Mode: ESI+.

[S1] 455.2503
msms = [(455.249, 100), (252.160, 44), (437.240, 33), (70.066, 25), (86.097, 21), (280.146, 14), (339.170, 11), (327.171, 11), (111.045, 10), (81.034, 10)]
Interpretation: Candidate ion formulas, none certain: C21H35N4O7+ 0.75. Top candidate: [M+H]+ of C21H34N4O7. Under C21H35N4O7+: main product ions: 437.240 C21H33N4O6+, 327.171 C19H23N2O3+, 252.160 C14H22NO3+, 111.045 C6H7O2+, 86.097 C5H12N+, 81.034 C5H5O+, 70.066 C4H8N+. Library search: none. tR 8.3 min.

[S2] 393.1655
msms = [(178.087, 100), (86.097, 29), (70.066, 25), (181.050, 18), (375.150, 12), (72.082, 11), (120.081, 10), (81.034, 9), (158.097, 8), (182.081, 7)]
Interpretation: Small ions: 158.097 C11H12N+, 120.081 C8H10N+, 86.097 C5H12N+, 81.034 C5H5O+, 70.066 C4H8N+. Commonly read as 86.097 (leucine or isoleucine immonium), 70.066 (proline immonium), though other structures fit. Candidate ion formulas, none certain: C19H25N2O7+ 0.49. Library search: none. tR 8.3 min.

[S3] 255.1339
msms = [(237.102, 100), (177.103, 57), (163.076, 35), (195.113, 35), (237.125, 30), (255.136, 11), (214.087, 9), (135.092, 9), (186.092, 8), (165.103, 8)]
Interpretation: C12H19N2O4+; most likely C12H18N2O4 as [M+H]+. No structure assigned. Estimated probability 0.82. tR 8.3 min.
Fragment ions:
255.136 C12H19N2O4+ precursor
237.125 C12H17N2O3+ (H2O lost)
195.113 C10H15N2O2+ (C2H4O2 lost)
177.103 C10H13N2O+ (C2H6O3 lost)
165.103 C9H13N2O+ (C3H6O3 lost)
163.076 C10H11O2+ (C2H8N2O2 lost)
135.092 C8H11N2+

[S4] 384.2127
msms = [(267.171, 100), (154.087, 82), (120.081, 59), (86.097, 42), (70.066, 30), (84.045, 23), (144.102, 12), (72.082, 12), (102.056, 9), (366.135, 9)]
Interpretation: Best ion formula, uncertain: C18H30N3O6+. Estimated probability 0.52. tR 8.3 min.
Fragment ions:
267.171 C14H23N2O3+
154.087 C8H12NO2+
144.102 C7H14NO2+
120.081 C8H10N+
102.056 C4H8NO2+
86.097 C5H12N+
84.045 C4H6NO+
72.082 C4H10N+
70.066 C4H8N+

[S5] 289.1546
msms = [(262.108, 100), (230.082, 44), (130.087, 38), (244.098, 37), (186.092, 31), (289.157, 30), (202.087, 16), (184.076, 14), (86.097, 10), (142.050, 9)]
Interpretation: Best ion formula, uncertain: C16H21N2O3+. This scan alone may not settle the call. Estimated probability 0.70. tR 8.3 min.
Fragment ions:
289.157 C16H21N2O3+ precursor
244.098 C14H14NO3+ (C2H7N lost)
230.082 C13H12NO3+ (C3H9N lost)
202.087 C12H12NO2+ (C4H9NO lost)
186.092 C12H12NO+
184.076 C12H10NO+
142.050 C6H8NO3+
130.087 C6H12NO2+
86.097 C5H12N+

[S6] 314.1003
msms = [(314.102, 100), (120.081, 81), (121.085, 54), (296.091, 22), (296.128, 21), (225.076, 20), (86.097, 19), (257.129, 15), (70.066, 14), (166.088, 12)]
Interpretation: Mass differences fit H2O to 296.091. Small ions: 166.088 C9H12NO2+, 120.081 C8H10N+, 86.097 C5H12N+, 70.066 C4H8N+. Commonly read as 120.081 (phenylalanine immonium), 86.097 (leucine or isoleucine immonium), 70.066 (proline immonium), though other structures fit. No confident formula. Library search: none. tR 8.3 min.

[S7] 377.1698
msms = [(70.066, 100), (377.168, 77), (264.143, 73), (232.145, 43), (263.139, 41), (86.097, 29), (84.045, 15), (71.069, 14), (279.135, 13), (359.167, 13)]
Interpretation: Small ions: 86.097 C5H12N+, 84.045 C4H6NO+, 70.066 C4H8N+. Commonly read as 86.097 (leucine or isoleucine immonium), 70.066 (proline immonium), though other structures fit. No confident formula. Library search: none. tR 8.3 min.

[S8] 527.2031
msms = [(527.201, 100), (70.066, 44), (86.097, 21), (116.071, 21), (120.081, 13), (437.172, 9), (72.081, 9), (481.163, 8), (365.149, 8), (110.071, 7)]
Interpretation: Mass differences fit C2H6O to 481.163. Small ions: 120.081 C8H10N+, 116.071 C5H10NO2+, 86.097 C5H12N+, 72.081 C4H10N+, 70.066 C4H8N+. Commonly read as 120.081 (phenylalanine immonium), 86.097 (leucine or isoleucine immonium), 70.066 (proline immonium), though other structures fit. No confident formula. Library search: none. tR 8.3 min.

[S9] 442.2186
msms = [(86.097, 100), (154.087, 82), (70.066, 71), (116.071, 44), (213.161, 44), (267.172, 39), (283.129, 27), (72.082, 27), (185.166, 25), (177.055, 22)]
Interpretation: Small ions: 154.087 C8H12NO2+, 116.071 C5H10NO2+, 86.097 C5H12N+, 70.066 C4H8N+. Commonly read as 86.097 (leucine or isoleucine immonium), 70.066 (proline immonium), though other structures fit. Candidate ion formulas, none certain: C20H32N3O8+ 0.22. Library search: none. tR 8.3 min.

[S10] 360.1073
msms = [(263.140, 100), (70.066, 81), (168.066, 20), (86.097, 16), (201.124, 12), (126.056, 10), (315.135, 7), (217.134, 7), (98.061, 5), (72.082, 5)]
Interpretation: Small ions: 168.066 C8H10NO3+, 126.056 C6H8NO2+, 86.097 C5H12N+, 70.066 C4H8N+. Commonly read as 86.097 (leucine or isoleucine immonium), 70.066 (proline immonium), though other structures fit. No confident formula. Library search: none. tR 8.3 min.

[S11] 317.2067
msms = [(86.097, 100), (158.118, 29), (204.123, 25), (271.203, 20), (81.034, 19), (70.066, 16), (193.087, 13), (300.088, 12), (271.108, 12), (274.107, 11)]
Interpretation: Best ion formula, uncertain: C15H29N2O5+. Estimated probability 0.56. tR 8.3 min.
Fragment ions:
271.203 C14H27N2O3+ (CH2O2 lost)
204.123 C9H18NO4+
158.118 C8H16NO2+
86.097 C5H12N+
81.034 C5H5O+
70.066 C4H8N+

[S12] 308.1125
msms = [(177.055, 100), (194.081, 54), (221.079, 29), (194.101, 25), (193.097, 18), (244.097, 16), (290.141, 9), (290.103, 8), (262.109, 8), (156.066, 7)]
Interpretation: C15H18NO6+; most likely C15H17NO6 as [M+H]+. No structure assigned. Estimated probability 0.82. tR 8.3 min.
Fragment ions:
290.103 C15H16NO5+ (H2O lost)
262.109 C14H16NO4+ (CH2O2 lost)
244.097 C14H14NO3+ (CH2O2 + H2O lost)
194.081 C10H12NO3+
177.055 C10H9O3+
156.066 C7H10NO3+

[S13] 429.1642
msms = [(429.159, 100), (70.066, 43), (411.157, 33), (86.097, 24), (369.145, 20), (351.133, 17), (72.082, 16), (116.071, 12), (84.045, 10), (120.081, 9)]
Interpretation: Mass differences fit C2H4O2 to 369.145. Small ions: 120.081 C8H10N+, 116.071 C5H10NO2+, 86.097 C5H12N+, 84.045 C4H6NO+, 72.082 C4H10N+, 70.066 C4H8N+. Commonly read as 120.081 (phenylalanine immonium), 86.097 (leucine or isoleucine immonium), 84.045 (glutamate or glutamine fragment), though other structures fit. Candidate ion formulas, none certain: C22H25N2O7+ 0.23. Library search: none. tR 8.3 min.

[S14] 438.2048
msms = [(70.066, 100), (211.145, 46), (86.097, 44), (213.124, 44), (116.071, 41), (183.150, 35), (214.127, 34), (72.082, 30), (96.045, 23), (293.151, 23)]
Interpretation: Small ions: 116.071 C5H10NO2+, 96.045 C5H6NO+, 86.097 C5H12N+, 72.082 C4H10N+, 70.066 C4H8N+. Commonly read as 86.097 (leucine or isoleucine immonium), 70.066 (proline immonium), though other structures fit. Candidate ion formulas, none certain: C21H32N3O5S+ 0.10. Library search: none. tR 8.3 min.

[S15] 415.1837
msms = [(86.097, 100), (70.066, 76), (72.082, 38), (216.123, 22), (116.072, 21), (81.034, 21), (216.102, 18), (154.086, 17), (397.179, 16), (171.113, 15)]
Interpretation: Small ions: 171.113 C8H15N2O2+, 116.072 C5H10NO2+, 86.097 C5H12N+, 81.034 C5H5O+, 70.066 C4H8N+. Commonly read as 86.097 (leucine or isoleucine immonium), 70.066 (proline immonium), though other structures fit. No confident formula. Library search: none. tR 8.3 min.

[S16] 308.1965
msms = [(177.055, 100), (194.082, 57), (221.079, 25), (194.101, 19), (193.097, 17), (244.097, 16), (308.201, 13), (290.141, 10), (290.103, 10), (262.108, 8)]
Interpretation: Best ion formula, uncertain: C16H26N3O3+. The call may need more than this one scan. Estimated probability 0.76. tR 8.3 min.
Fragment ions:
308.201 C16H26N3O3+ precursor
194.082 C10H12NO3+
177.055 C10H9O3+

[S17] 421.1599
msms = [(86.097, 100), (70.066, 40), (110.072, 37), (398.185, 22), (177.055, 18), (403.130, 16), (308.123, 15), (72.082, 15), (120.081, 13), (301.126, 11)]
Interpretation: Small ions: 120.081 C8H10N+, 110.072 C5H8N3+, 86.097 C5H12N+, 72.082 C4H10N+, 70.066 C4H8N+. Commonly read as 110.072 (histidine immonium), 86.097 (leucine or isoleucine immonium), 70.066 (proline immonium), though other structures fit. No confident formula. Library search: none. tR 8.3 min.

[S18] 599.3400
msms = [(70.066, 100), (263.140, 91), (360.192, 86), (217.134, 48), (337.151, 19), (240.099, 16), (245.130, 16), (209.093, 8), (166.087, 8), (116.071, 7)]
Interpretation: Small ions: 116.071 C5H10NO2+, 70.066 C4H8N+. Commonly read as 70.066 (proline immonium), though other structures fit. No confident formula. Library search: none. tR 8.3 min.

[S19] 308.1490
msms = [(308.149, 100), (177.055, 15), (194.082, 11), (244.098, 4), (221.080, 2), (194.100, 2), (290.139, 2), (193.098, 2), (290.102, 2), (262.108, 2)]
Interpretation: Mass differences fit C2H6O to 262.108. Candidate ion formulas, none certain: C16H22NO5+ 0.92. Under C16H22NO5+: fragments: 244.098 C14H14NO3+, 194.082 C10H12NO3+, 177.055 C10H9O3+. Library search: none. tR 8.3 min.

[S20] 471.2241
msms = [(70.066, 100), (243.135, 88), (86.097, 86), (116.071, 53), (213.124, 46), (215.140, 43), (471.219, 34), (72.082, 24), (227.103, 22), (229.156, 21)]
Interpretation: Best ion formula, uncertain: C24H31N4O6+. Estimated probability 0.62. tR 8.3 min.
Ranked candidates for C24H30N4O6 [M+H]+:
O=C1CCC(C(=O)NC(Cc2ccccc2)C(=O)N2CCCC2C(=O)N2CCCC2C(=O)O)N1 (in silico): 13%
none of these: 87%
Fragment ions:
243.135 C11H19N2O4+
229.156 C11H21N2O3+
227.103 C10H15N2O4+
215.140 C10H19N2O3+
213.124 C10H17N2O3+
116.071 C5H10NO2+
86.097 C5H12N+
72.082 C4H10N+
70.066 C4H8N+

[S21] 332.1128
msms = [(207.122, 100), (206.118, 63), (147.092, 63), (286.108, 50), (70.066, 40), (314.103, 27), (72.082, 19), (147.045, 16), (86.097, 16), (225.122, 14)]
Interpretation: Best ion formula, uncertain: C17H18NO6+. tR 8.3 min.

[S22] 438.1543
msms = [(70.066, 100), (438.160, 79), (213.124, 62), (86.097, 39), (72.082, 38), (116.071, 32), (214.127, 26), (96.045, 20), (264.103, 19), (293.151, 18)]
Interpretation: Candidate ion formulas, none certain: C16H28N3O9S+ 0.57. Under C16H28N3O9S+: fragment formulas: 293.151 C15H21N2O4+, 264.103 C9H18N3O4S+, 213.124 C10H17N2O3+, 116.071 C5H10NO2+, 96.045 C5H6NO+, 86.097 C5H12N+, 72.082 C4H10N+, 70.066 C4H8N+. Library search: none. tR 8.3 min.

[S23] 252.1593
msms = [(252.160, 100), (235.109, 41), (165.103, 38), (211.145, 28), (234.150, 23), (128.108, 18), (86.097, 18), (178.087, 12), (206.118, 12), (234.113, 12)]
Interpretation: C14H22NO3+; most likely C14H21NO3 as [M+H]+. No structure assigned. tR 8.3 min.

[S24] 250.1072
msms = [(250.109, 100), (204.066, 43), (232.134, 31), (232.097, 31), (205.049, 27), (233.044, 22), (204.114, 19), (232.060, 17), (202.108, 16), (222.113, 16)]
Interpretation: C13H16NO4+; most likely C13H15NO4 as [M+H]+. No structure assigned. Estimated probability 0.79. tR 8.3 min.
Fragment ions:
250.109 C13H16NO4+ precursor
232.097 C13H14NO3+ (H2O lost)
222.113 C12H16NO3+ (CO lost)
204.066 C11H10NO3+ (C2H6O lost)

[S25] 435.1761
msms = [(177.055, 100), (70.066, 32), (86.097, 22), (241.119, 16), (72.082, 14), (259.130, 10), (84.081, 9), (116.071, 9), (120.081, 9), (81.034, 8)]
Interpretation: C21H27N2O8+; most likely C21H26N2O8 as [M+H]+. No structure assigned. Estimated probability 0.84. tR 8.3 min.
Fragment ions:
259.130 C11H19N2O5+
241.119 C11H17N2O4+
177.055 C10H9O3+
120.081 C8H10N+
116.071 C5H10NO2+
86.097 C5H12N+
84.081 C5H10N+
81.034 C5H5O+
72.082 C4H10N+
70.066 C4H8N+

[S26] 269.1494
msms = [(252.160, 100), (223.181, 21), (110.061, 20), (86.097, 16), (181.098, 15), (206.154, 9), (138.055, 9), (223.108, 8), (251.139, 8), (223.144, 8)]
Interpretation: C13H21N2O4+; most likely C13H20N2O4 as [M+H]+. No structure assigned. tR 8.3 min.

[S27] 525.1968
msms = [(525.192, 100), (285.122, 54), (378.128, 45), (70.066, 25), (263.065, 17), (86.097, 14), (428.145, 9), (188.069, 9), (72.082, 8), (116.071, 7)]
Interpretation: Small ions: 116.071 C5H10NO2+, 86.097 C5H12N+. Commonly read as 86.097 (leucine or isoleucine immonium), though other structures fit. No confident formula. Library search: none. tR 8.3 min.

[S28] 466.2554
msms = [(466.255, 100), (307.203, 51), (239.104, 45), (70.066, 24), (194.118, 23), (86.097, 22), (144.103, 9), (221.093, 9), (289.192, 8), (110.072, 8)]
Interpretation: Small ions: 144.103 C7H14NO2+, 110.072 C5H8N3+, 86.097 C5H12N+, 70.066 C4H8N+. Commonly read as 110.072 (histidine immonium), 86.097 (leucine or isoleucine immonium), 70.066 (proline immonium), though other structures fit. Candidate ion formulas, none certain: C23H36N3O7+ 0.25. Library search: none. tR 8.3 min.

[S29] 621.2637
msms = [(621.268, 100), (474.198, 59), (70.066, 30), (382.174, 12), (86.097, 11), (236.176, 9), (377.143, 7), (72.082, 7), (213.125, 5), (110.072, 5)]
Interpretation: Small ions: 110.072 C5H8N3+, 86.097 C5H12N+, 72.082 C4H10N+, 70.066 C4H8N+. Commonly read as 86.097 (leucine or isoleucine immonium), 70.066 (proline immonium), though other structures fit. No confident formula. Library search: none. tR 8.3 min.

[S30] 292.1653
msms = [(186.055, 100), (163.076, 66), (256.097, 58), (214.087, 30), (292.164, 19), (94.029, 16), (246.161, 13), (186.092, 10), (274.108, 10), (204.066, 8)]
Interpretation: Best ion formula, uncertain: C15H22N3O3+. Much of the strong signal is not assigned to this ion. tR 8.3 min.

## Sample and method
Source given for the study: cereal vinegar sediment (food)
Mass spectrometer: Q Exactive HF-X
Study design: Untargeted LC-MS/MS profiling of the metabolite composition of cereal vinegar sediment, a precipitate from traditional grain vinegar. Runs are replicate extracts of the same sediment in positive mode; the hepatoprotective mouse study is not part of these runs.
Material: cereal vinegar sediment
Method: positive mode, HSS T3, Q Exactive HF-X
Extract: 80% methanol
Title: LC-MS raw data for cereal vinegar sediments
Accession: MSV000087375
